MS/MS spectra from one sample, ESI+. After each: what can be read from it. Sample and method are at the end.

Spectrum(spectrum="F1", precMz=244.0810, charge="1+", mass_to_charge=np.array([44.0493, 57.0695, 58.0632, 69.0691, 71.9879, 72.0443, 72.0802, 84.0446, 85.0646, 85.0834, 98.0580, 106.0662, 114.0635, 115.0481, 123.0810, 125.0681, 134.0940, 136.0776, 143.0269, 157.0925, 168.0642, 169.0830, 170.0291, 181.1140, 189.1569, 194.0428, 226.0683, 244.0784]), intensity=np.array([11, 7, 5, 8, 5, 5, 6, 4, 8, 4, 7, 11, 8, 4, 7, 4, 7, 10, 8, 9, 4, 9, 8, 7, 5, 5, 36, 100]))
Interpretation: Best ion formula, uncertain: C8H15NNaO6+. Confidence 0.78. Eluted at 921 s.
Peak assignments: 44.0493 C2H6N+; 57.0695 C4H9+ (C4H6NNaO6 lost); 69.0691 C5H9+ (C3H6NNaO6 lost); 72.0443 C3H6NO+ (C5H9NaO5 lost); 72.0802 C4H10N+ (C4H5NaO6 lost); 84.0446 C4H6NO+ (C4H9NaO5 lost); 85.0646 C5H9O+ (C3H6NNaO5 lost); 98.0580 C3H9NNaO+ (C5H6O5 lost); 123.0810 C8H11O+ (H4NNaO5 lost); 169.0830 C7H14NaO3+ (CHNO3 lost); 226.0683 C8H13NNaO5+ (H2O lost); 244.0784 C8H15NNaO6+ precursor

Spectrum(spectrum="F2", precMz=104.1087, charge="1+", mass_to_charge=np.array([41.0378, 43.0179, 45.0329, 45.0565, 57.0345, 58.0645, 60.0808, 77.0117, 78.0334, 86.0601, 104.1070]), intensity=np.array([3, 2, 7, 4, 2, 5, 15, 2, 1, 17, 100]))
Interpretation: By mass alone: 60.0808 C3H10N+. Eluted at 1488 s.

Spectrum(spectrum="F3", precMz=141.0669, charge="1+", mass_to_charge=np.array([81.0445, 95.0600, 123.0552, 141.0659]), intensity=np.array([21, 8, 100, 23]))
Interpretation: Tentatively imidazole propionate, O=C(O)CCc1c[nH]cn1 (C6H8N2O2, [M+H]+). Class: Azoles. Confidence 0.53. Eluted at 705 s.
Candidates for C6H8N2O2 [M+H]+, with the chance of each: 0.53 imidazole propionate, O=C(O)CCc1c[nH]cn1; 0.05 2-(1,2-dihydropyrazin-2-yl)acetic acid, O=C(O)CC1C=NC=CN1; 0.42 other
Peak assignments: 81.0445 C4H5N2+ (C2H4O2 lost); 95.0600 C5H7N2+ (CH2O2 lost); 123.0552 C6H7N2O+ (H2O lost); 141.0659 C6H9N2O2+ precursor

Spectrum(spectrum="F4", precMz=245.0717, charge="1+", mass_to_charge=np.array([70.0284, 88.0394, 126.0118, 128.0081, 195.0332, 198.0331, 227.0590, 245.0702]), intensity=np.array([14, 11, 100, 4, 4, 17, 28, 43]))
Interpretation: Tentatively CON=C(C(=O)NCCO)c1csc(N)n1 (C8H12N4O3S, [M+H]+). Confidence 0.54. Eluted at 346 s.
Candidates for C8H12N4O3S [M+H]+, with the chance of each: 0.54 CON=C(C(=O)NCCO)c1csc(N)n1; 0.46 other
Peak assignments: 70.0284 C3H4NO+ (C5H9N3O2S lost); 88.0394 C3H6NO2+ (C5H7N3OS lost); 126.0118 C4H4N3S+ (C4H9NO3 lost); 195.0332 C7H7N4OS+ (CH6O2 lost); 198.0331 C7H8N3O2S+ (CH5NO lost); 227.0590 C8H11N4O2S+ (H2O lost); 245.0702 C8H13N4O3S+ precursor

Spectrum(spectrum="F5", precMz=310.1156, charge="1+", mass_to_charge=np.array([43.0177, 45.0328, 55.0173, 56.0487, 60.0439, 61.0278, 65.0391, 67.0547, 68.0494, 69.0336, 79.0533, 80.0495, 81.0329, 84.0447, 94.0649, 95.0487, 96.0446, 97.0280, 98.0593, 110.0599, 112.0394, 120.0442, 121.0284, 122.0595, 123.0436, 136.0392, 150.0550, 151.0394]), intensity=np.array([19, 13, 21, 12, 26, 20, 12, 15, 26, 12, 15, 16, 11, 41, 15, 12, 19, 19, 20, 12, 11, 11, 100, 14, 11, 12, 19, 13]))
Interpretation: Likely N-acetylneuraminate, CC(=O)NC1C(O)CC(O)(C(=O)O)OC1C(O)C(O)CO or a close isomer (C11H19NO9, [M+H]+). Class: Organooxygen compounds. Confidence 0.80. Eluted at 945 s.
Candidates for C11H19NO9 [M+H]+, with the chance of each: 0.19 N-acetylneuraminate, CC(=O)NC1C(O)CC(O)(C(=O)O)OC1C(O)C(O)CO; 0.14 Aceneuramic acid, CC(=O)NC(C(O)CC(=O)C(=O)O)C(O)C(O)C(O)CO; 0.11 CC(=O)NC1C(O)CC2(OC1C(O)C(O)CO)OC2(O)O; 0.05 CC(=O)NC(C(O)C(O)CO)C1OC(O)(C(=O)O)CC1O; 0.05 CC(=O)NC1C(O)CC(O)(OC=O)OC1C(O)C(O)CO; 0.46 other
Peak assignments: 43.0177 C2H3O+; 45.0328 C2H5O+; 55.0173 C3H3O+; 56.0487 C3H6N+; 60.0439 C2H6NO+; 61.0278 C2H5O2+; 65.0391 C5H5+; 67.0547 C5H7+; 68.0494 C4H6N+; 69.0336 C4H5O+; 79.0533 C6H7+; 80.0495 C5H6N+; 81.0329 C5H5O+; 84.0447 C4H6NO+; 94.0649 C6H8N+; 95.0487 C6H7O+; 96.0446 C5H6NO+; 97.0280 C5H5O2+; 98.0593 C5H8NO+; 110.0599 C6H8NO+; 112.0394 C5H6NO2+ (C6H14O7 lost); 120.0442 C7H6NO+ (C4H14O8 lost); 121.0284 C7H5O2+ (C4H15NO7 lost); 122.0595 C7H8NO+ (C4H12O8 lost); 123.0436 C7H7O2+ (C4H13NO7 lost); 136.0392 C7H6NO2+ (C4H14O7 lost); 150.0550 C8H8NO2+ (C3H12O7 lost); 151.0394 C8H7O3+ (C3H13NO6 lost)

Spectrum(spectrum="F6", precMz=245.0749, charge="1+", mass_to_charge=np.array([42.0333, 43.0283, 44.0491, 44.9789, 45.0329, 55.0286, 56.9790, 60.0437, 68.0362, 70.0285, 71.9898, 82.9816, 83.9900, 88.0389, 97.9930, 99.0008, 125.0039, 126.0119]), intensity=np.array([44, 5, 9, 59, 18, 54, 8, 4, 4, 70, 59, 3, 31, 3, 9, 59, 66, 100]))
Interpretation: By mass alone: 70.0285 C3H4NO+, 55.0286 C2H3N2+, 45.0329 C2H5O+, 44.0491 C2H6N+, 42.0333 C2H4N+. Eluted at 439 s.

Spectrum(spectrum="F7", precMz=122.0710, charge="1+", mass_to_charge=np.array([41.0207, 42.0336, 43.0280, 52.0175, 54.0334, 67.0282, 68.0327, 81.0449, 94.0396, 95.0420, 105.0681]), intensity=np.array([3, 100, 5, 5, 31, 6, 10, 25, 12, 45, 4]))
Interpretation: Best ion formula, uncertain: C6H8N3+. Confidence 0.82. Eluted at 1354 s.
Peak assignments: 42.0336 C2H4N+ (C4H4N2 lost); 52.0175 C3H2N+ (C3H6N2 lost); 54.0334 C3H4N+ (C3H4N2 lost); 67.0282 C3H3N2+ (C3H5N lost); 81.0449 C4H5N2+ (C2H3N lost); 94.0396 C4H4N3+ (C2H4 lost)

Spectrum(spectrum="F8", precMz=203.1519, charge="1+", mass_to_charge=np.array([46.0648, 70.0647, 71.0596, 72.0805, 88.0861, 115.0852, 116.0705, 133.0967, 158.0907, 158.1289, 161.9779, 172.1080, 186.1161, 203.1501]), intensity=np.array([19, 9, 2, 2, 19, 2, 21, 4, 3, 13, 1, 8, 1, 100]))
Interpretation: Tentatively Symmetric dimethylarginine, CN=C(NC)NCCCC(N)C(=O)O (C8H18N4O2, [M+H]+). Class: Carboxylic acids and derivatives. Confidence 0.52. Eluted at 1387 s.
Candidates for C8H18N4O2 [M+H]+, with the chance of each: 0.52 Symmetric dimethylarginine, CN=C(NC)NCCCC(N)C(=O)O; 0.12 N,N-dimethylarginine, [H]N=C(NCCCC(N)C(=O)O)N(C)C; 0.36 other
Peak assignments: 46.0648 C2H8N+ (C6H11N3O2 lost); 70.0647 C4H8N+ (C4H11N3O2 lost); 71.0596 C3H7N2+ (C5H12N2O2 lost); 72.0805 C4H10N+ (C4H9N3O2 lost); 88.0861 C3H10N3+ (C5H9NO2 lost); 116.0705 C5H10NO2+ (C3H9N3 lost); 133.0967 C5H13N2O2+ (C3H6N2 lost); 158.1289 C7H16N3O+ (CH3NO lost); 172.1080 C7H14N3O2+ (CH5N lost); 203.1501 C8H19N4O2+ precursor

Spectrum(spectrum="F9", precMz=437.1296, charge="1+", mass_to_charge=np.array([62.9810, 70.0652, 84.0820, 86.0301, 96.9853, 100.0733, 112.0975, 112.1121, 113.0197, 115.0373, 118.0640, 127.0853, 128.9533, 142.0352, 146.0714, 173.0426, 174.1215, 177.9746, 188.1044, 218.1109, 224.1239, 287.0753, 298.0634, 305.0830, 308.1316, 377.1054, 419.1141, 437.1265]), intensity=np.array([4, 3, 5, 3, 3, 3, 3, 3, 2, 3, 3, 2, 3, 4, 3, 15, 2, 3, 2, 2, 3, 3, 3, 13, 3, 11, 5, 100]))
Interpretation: Mass differences fit H2O to 419.1141, C2H4O2 to 377.1054, C5H8O4 to 305.0830, C12H20O10 to 113.0197. By mass alone: 112.1121 C7H14N+, 70.0652 C4H8N+. Commonly read as 70.0652 (proline immonium), though other structures fit. Eluted at 1022 s.

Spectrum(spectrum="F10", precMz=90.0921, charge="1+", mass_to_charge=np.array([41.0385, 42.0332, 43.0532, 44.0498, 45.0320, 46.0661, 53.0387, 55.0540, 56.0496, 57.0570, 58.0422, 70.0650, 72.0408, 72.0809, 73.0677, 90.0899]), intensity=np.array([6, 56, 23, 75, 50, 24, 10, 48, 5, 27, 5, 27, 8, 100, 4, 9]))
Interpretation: Tentatively Dimethylethanolamine, CN(C)CCO (C4H11NO, [M+H]+). Confidence 0.57. Eluted at 1852 s.
Candidates for C4H11NO [M+H]+, with the chance of each: 0.57 Dimethylethanolamine, CN(C)CCO; 0.15 3-aminobutan-2-ol, CC(N)C(C)O; 0.28 other
Peak assignments: 41.0385 C3H5+ (CH7NO lost); 42.0332 C2H4N+ (C2H8O lost); 43.0532 C3H7+ (CH5NO lost); 44.0498 C2H6N+ (C2H6O lost); 55.0540 C4H7+ (H2O + NH3 lost); 56.0496 C3H6N+ (CH6O lost); 72.0809 C4H10N+ (H2O lost)

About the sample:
Organism: Mus musculus
Mass spectrometer: Agilent 6545 series quadrupole
Preparation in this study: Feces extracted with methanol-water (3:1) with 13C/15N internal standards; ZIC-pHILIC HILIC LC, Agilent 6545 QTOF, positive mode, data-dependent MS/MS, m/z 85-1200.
Time: day 6
Mouse group: B
Material: feces
Strain: C57BL/6
Data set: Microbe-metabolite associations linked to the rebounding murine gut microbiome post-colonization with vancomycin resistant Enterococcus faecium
